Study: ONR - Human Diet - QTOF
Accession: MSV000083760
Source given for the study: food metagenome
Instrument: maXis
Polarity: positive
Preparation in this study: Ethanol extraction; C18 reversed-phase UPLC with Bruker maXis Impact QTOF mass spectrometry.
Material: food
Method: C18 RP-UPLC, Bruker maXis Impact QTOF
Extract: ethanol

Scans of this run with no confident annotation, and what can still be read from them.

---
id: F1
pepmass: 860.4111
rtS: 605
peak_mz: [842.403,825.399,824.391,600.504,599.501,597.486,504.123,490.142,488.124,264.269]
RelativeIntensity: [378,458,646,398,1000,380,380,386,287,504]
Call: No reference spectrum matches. Formula: undetermined. Precursor loses H2O to 842.403, 2 H2O to 824.391.

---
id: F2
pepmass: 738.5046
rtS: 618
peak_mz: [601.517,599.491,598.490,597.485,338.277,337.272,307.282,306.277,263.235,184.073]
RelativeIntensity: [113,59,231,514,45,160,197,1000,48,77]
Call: Composition C41H73NO8P+; not identified further.

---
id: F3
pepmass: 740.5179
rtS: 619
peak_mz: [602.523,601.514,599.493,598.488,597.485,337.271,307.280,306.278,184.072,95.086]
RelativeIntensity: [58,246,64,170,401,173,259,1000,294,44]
assignment: [null,null,null,null,null,"C19H38NaO3+",null,"C18H37NNaO+",null,"C7H11+"]
Call: Best ion formula, uncertain: C39H76NNaO8P+. This ion alone may not settle the call. Estimated probability 0.81.
